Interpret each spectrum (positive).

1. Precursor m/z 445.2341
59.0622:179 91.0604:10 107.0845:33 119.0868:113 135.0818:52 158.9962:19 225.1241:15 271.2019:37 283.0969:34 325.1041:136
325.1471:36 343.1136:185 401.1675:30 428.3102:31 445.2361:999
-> The ion is C24H33N2O6+. This ion alone may not settle the call. Retention time: 0.6 min.

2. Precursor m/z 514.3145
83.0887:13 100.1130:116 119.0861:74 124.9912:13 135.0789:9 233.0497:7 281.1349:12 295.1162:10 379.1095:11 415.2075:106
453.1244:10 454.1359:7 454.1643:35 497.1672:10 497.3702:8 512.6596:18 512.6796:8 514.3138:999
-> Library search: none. Formula: undetermined. Low-mass fragments fit 119.0861 C9H11+, 100.1130 C6H14N+. Retention time: 0.6 min.

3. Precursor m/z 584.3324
184.0732:259[C5H15NO4P+] 548.3146:75[C30H47NO6P+ (loss of 2 H2O)] 566.3227:999[C30H49NO7P+ (loss of H2O)] 584.3335:573[C30H51NO8P+ precursor]
-> Tentatively the lipid LPC 22:6;O (C30H50NO8P, [M+H]+). Retention time: 0.6 min.

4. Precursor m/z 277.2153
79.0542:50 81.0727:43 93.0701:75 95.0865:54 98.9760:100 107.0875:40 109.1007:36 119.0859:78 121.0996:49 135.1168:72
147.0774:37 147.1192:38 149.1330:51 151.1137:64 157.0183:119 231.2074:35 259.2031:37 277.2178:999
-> The ion is C18H29O2+. Retention time: 0.7 min.

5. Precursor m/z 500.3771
59.0520:72 105.0696:28[C8H9+] 117.0913:110[C6H13O2+] 175.1345:123 233.1773:64[C15H23NO+•] 291.2109:68 387.1802:92 407.2951:36 425.1297:47 426.1376:27
426.1609:27 483.3164:90 483.3538:591[C24H51O9+ (loss of NH3)] 500.3793:999[C24H54NO9+ precursor]
-> [M+NH4]+ of C24H50O9; best candidate, uncertain: PPG (8), CC(O)COC(C)COC(C)COC(C)COC(C)COC(C)COC(C)COC(C)CO. Likely class: Organooxygen compounds. A better scan would help confirm this. Retention time: 0.6 min.
Ranked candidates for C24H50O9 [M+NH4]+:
  PPG (8), CC(O)COC(C)COC(C)COC(C)COC(C)COC(C)COC(C)COC(C)CO (59%)
  CC(O)COC(C)COC(C)COC(C)COCC(C)OCC(C)OCC(C)OCC(C)O (6%)
  OCCCOCCCOCCCOCCCOCCCOCCCOCCCOCCCO (4%)
  none of these (31%)

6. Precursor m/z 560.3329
104.1077:40[C5H14NO+] 184.0733:246[C5H15NO4P+] 524.3092:73 542.3226:999[C28H49NO7P+ (loss of H2O)] 560.3346:434[C28H51NO8P+ precursor]
-> Likely the lipid LPC 20:4;O (C28H50NO8P, [M+H]+). A better scan would help confirm this. Retention time: 0.6 min.

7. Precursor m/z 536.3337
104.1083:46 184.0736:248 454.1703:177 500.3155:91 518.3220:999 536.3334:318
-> Tentative composition C26H51NO8P+. This ion alone may not settle the call. Retention time: 0.6 min.

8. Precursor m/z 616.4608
59.0519:20 115.0733:17 117.0914:53[C6H13O2+] 175.1313:58 202.1203:15 233.1751:45[C12H25O4+] 291.2145:42 349.2602:15 407.2996:12 415.2458:24
454.1435:13 581.4208:18 598.2986:19 599.4348:263[C30H63O11+ (loss of NH3)] 616.4622:999[C30H66NO11+ precursor]
-> [M+NH4]+ of C30H62O11; best candidate, uncertain: PPG (10), CC(O)COC(C)COC(C)COC(C)COC(C)COC(C)COC(C)COC(C)COC(C)COC(C)CO. Likely class: Organooxygen compounds. A better scan would help confirm this. Retention time: 0.6 min.
Ranked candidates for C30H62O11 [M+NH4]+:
  PPG (10), CC(O)COC(C)COC(C)COC(C)COC(C)COC(C)COC(C)COC(C)COC(C)COC(C)CO (69%)
  CC(O)COC(C)COC(C)COC(C)COC(C)COCC(C)OCC(C)OCC(C)OCC(C)OCC(C)O (6%)
  none of these (25%)

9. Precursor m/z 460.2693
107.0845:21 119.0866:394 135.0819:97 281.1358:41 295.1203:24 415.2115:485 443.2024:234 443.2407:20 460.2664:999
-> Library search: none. Formula: undetermined. Neutral losses: C2H7N to 415.2115. Low-mass fragments fit 119.0866 C9H11+. Retention time: 0.6 min.

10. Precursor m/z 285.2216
117.0719:41 128.0620:37[C10H8+•] 129.0706:146[C10H9+] 131.0858:78[C10H11+] 141.0720:53 145.1021:89[C11H13+] 155.0849:38 157.1021:45[C12H13+] 159.0800:44[C11H11O+] 169.1015:38[C13H13+]
171.1169:36[C13H15+] 183.1153:82 197.1328:40[C15H17+ (loss of C5H12O)] 201.1269:56[C14H17O+ (loss of C6H12)] 225.1643:41[C17H21+ (loss of C3H8O)] 241.1959:44[C18H25+ (loss of C2H4O)] 267.2093:196 285.2205:999[C20H29O+ precursor]
-> The ion is C20H29O+. Retention time: 0.8 min.

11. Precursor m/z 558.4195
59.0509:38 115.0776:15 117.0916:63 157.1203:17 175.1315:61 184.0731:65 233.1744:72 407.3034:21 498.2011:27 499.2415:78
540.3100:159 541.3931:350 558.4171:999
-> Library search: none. Formula: undetermined. Neutral losses: NH3 to 541.3931. Low-mass fragments fit 117.0916 C6H13O2+. Retention time: 0.6 min.

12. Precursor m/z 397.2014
115.0570:41 119.0855:905[C9H11+] 133.0657:129[C9H9O+] 150.0266:49 262.1482:41 319.1950:57 337.2117:41 379.2880:43 397.2024:999[C24H29O5+ precursor]
-> The ion is C24H29O5+. A better scan would help confirm this. Retention time: 0.8 min.
Ranked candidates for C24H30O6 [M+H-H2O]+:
  Dimethyldibenzylidene sorbitol, Cc1ccc(C2OC3COC(c4ccc(C)c(C)c4)OC3C(C(O)CO)O2)cc1C (17%)
  Cc1ccc(C)c(C2OC3COC(c4cc(C)ccc4C)OC3C(C(O)CO)O2)c1 (6%)
  none of these (77%)

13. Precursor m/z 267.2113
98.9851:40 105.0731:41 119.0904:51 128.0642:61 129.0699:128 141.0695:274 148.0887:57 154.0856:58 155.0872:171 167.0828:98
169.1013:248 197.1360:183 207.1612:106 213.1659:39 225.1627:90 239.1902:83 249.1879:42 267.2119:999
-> The ion is C20H27+. Retention time: 0.8 min.

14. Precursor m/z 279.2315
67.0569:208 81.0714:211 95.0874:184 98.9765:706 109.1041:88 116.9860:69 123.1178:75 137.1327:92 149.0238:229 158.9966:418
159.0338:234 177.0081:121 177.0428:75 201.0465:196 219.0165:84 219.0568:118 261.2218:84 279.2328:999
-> The ion is C18H31O2+. A better scan would help confirm this. Some main peaks are unassigned, so the spectrum may be mixed. Retention time: 0.6 min.

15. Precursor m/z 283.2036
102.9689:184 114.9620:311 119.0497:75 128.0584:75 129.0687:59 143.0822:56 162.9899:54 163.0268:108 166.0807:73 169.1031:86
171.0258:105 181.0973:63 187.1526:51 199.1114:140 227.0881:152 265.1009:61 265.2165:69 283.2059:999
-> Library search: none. Formula: undetermined. Retention time: 0.5 min.

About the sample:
Organism: Rattus norvegicus
Sample metadata: time: 52 weeks of diet; feeding state: Fed; treatment: caloric restriction 40%; genotype: low capacity runner; material: plasma; method: reversed phase LC-QTOF
Project: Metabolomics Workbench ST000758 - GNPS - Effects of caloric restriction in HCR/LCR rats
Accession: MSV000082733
